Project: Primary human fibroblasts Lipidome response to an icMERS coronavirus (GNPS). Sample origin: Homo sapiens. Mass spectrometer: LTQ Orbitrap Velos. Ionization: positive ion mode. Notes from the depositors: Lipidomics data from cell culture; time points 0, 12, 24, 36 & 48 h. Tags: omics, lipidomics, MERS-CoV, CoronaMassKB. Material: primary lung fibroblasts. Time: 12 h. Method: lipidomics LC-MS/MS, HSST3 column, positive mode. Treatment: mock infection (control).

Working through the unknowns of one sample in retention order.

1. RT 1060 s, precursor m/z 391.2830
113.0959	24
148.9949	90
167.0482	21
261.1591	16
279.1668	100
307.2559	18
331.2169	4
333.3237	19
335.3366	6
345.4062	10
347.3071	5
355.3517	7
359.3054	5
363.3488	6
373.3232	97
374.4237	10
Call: Ion formula probably C24H39O4+. A better scan would help confirm this. Much of the strong signal is not assigned to this ion.

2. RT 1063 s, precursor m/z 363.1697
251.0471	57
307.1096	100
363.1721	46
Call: Ion formula probably C20H28O4P+.
Possible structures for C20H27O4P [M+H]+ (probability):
  bis(4-tert-butylphenyl) hydrogen phosphate, CC(C)(C)c1ccc(OP(=O)(O)Oc2ccc(C(C)(C)C)cc2)cc1 (23%)
  bis(2-tert-butylphenyl) hydrogen phosphate, CC(C)(C)c1ccccc1OP(=O)(O)Oc1ccccc1C(C)(C)C (8%)
  none of these (69%)
Peak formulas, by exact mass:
  363.1721: C20H28O4P+ (precursor)
  307.1096: C16H20O4P+ (loss of C4H8)
  251.0471: C12H12O4P+

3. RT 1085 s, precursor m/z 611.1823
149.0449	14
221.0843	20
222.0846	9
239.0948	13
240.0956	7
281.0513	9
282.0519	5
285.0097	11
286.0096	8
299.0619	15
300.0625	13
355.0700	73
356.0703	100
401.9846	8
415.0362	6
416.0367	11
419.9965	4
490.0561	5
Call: Reads as siloxane background ion.

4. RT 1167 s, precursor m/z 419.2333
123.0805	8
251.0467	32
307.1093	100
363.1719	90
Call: Tentatively CC(C)(C)c1ccc(OP(=O)(O)Oc2ccccc2C(C)(C)C)c(C(C)(C)C)c1 or a related isomer (C24H35O4P, [M+H]+).
Possible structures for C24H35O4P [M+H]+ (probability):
  CC(C)(C)c1ccc(OP(=O)(O)Oc2ccccc2C(C)(C)C)c(C(C)(C)C)c1 (13%)
  CC(C)(C)c1ccc(OP(=O)(O)Oc2ccc(C(C)(C)C)cc2C(C)(C)C)cc1 (in silico) (5%)
  none of these (82%)
Peak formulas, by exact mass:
  363.1719: C20H28O4P+ (loss of C4H8)
  307.1093: C16H20O4P+
  251.0467: C12H12O4P+
  123.0805: C8H11O+

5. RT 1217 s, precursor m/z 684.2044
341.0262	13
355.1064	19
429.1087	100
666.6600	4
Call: Reads as siloxane background ion. A better scan would help confirm this.

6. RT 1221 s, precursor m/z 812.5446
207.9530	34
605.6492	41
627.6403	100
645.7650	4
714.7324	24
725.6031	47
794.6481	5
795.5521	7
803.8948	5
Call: Ion formula probably C44H79NO10P+. Much of the strong signal is not assigned to this ion.

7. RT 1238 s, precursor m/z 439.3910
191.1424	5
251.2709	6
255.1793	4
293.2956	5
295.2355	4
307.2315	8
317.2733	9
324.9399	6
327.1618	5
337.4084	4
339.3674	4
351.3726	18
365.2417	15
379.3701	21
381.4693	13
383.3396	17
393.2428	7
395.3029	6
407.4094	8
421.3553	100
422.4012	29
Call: Losses from the precursor: C2H4O2 to 379.3701. Ranked ion formulas (unconfirmed): C26H51N2O3+ 0.24.

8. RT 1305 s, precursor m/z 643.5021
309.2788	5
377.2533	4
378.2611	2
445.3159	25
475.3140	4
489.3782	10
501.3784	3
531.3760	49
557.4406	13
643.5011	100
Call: Ranked ion formulas (unconfirmed): C34H67N4O7+ 0.10.
